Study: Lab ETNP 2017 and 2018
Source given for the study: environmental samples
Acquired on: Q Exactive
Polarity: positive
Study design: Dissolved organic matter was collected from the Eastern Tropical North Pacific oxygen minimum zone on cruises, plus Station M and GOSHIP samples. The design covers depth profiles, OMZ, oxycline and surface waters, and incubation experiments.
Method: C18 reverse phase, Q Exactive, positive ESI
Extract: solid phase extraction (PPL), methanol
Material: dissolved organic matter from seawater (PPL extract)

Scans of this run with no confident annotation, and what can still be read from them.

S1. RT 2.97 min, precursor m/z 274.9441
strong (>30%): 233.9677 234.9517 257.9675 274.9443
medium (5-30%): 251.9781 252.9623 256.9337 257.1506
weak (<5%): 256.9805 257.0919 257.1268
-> Reads as inorganic or metal-containing ion.

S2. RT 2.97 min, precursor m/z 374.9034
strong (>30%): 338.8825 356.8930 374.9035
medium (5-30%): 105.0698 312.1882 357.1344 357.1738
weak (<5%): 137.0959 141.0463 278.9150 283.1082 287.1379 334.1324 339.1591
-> Reads as inorganic or metal-containing ion.

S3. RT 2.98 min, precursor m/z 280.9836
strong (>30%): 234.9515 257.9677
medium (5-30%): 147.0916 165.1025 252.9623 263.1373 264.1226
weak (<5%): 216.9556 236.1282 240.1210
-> Reads as inorganic or metal-containing ion. A better scan would help confirm this.

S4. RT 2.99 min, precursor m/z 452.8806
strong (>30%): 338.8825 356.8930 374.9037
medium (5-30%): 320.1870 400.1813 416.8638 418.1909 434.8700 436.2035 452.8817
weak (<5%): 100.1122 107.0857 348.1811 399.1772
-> Reads as inorganic or metal-containing ion.

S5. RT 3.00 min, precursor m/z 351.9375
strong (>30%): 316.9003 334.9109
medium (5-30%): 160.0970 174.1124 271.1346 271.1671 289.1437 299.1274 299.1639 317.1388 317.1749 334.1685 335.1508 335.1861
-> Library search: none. No confident formula. Mass differences fit NH3 to 334.9109, H2O + NH3 to 316.9003.

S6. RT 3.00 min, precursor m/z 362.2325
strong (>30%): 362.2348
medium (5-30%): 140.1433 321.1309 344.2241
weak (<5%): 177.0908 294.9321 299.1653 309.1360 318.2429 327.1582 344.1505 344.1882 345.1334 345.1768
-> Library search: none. No confident formula. Mass differences fit CO2 to 318.2429. Low-mass fragments fit 140.1433 C9H18N+.

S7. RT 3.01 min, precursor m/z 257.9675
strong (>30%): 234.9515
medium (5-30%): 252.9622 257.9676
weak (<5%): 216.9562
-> Reads as inorganic or metal-containing ion.

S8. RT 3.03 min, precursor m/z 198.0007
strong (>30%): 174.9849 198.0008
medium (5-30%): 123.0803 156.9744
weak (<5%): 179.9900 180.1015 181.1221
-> Reads as metal adduct ion.

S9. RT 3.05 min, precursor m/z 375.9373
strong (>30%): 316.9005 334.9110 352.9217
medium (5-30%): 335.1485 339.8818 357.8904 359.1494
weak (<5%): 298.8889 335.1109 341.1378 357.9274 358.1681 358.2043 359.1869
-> Reads as inorganic or metal-containing ion.

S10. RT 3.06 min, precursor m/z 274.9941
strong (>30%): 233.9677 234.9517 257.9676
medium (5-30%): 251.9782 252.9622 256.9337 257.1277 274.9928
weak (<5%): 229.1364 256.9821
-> Reads as inorganic or metal-containing ion.

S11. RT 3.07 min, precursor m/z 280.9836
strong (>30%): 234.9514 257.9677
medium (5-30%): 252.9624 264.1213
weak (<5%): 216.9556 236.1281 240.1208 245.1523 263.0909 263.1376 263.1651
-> Reads as inorganic or metal-containing ion. A better scan would help confirm this.

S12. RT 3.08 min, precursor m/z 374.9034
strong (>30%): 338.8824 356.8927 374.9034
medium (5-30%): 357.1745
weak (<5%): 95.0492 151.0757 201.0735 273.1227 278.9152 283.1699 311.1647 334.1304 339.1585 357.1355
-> Reads as inorganic or metal-containing ion.

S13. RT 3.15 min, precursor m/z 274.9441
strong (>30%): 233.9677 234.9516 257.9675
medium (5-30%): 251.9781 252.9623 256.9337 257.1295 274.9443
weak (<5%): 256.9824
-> Reads as inorganic or metal-containing ion.

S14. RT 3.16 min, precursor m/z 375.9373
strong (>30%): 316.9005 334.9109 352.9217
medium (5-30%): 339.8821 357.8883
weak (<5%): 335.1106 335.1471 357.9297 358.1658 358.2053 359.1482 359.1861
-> Reads as inorganic or metal-containing ion.

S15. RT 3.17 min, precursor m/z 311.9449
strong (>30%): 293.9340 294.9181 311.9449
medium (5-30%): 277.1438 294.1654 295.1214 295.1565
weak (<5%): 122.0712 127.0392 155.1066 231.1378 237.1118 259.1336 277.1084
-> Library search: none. No confident formula. Mass differences fit NH3 to 294.9181, H2O to 293.9340.

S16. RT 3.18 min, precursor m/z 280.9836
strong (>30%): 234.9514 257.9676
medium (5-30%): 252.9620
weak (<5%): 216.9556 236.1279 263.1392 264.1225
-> Reads as inorganic or metal-containing ion. A better scan would help confirm this.

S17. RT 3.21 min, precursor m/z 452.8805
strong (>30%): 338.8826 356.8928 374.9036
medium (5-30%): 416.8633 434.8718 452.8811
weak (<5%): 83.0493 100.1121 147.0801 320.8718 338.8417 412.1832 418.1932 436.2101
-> Reads as inorganic or metal-containing ion.

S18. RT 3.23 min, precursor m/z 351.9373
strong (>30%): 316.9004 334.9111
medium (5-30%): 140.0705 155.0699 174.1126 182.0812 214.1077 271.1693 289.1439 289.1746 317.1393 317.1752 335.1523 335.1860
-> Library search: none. No confident formula. Mass differences fit NH3 to 334.9111, H2O + NH3 to 316.9004. Low-mass fragments fit 140.0705 C7H10NO2+.

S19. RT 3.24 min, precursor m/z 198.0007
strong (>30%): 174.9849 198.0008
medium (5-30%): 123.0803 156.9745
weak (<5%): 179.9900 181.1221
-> Reads as metal adduct ion.

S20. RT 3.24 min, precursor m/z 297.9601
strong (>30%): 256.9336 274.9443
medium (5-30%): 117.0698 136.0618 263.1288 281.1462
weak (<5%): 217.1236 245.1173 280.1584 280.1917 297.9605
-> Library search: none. No confident formula.

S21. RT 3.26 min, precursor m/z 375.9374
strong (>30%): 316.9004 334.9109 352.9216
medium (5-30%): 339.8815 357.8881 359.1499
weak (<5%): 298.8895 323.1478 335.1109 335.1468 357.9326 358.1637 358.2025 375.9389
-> Reads as inorganic or metal-containing ion.

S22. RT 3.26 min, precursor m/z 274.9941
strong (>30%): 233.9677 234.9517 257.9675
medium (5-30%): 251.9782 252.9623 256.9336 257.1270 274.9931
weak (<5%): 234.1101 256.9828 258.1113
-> Reads as inorganic or metal-containing ion.

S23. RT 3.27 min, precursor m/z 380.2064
strong (>30%): 101.0595 [C5H9O2+] 299.1641 [C19H23O3+] 317.1746 [C19H25O4+] 327.1588 [C20H23O4+] 345.1697 [C20H25O5+] 363.1841 380.2066 [C20H30NO6+ (precursor)]
medium (5-30%): 182.0573 [C9H10O4+•] 271.1693 [C18H23O2+] 281.1532 [C19H21O2+] 285.1476 [C18H21O3+] 303.1592 [C18H23O4+] 362.1999 363.1469
-> Ion C20H30NO6+, likely [M+NH4]+ of C20H26O6; structure open.

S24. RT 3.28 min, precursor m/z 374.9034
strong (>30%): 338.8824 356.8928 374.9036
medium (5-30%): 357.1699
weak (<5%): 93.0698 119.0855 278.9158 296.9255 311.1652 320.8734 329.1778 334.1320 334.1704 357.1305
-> Reads as inorganic or metal-containing ion.

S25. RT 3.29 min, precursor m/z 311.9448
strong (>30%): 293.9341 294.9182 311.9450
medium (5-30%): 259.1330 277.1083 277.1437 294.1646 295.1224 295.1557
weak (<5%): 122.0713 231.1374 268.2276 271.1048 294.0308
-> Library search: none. No confident formula. Mass differences fit NH3 to 294.9182, H2O to 293.9341.

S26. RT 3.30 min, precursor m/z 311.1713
strong (>30%): 122.0713 [C6H8N3+] 293.1613 [C14H21N4O3+] 311.1713 [C14H23N4O4+ (precursor)]
medium (5-30%): 123.0791 [C6H9N3+•] 251.0176 263.1506 [C13H19N4O2+] 276.1215 293.0291 294.1325
weak (<5%): 124.0757 148.0872 222.1489 258.1129 279.1333
-> Tentative composition C14H23N4O4+. The call may need more than this one scan.

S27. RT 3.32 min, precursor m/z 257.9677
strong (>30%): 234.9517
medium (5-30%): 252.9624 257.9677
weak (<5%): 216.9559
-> Reads as inorganic or metal-containing ion.

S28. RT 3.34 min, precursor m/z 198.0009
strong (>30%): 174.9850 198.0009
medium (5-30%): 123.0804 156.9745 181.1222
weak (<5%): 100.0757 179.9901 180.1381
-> Reads as metal adduct ion.

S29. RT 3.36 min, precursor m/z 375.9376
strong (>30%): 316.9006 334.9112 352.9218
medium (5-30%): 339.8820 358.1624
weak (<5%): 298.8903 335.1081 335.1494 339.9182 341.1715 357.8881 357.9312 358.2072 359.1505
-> Reads as inorganic or metal-containing ion.
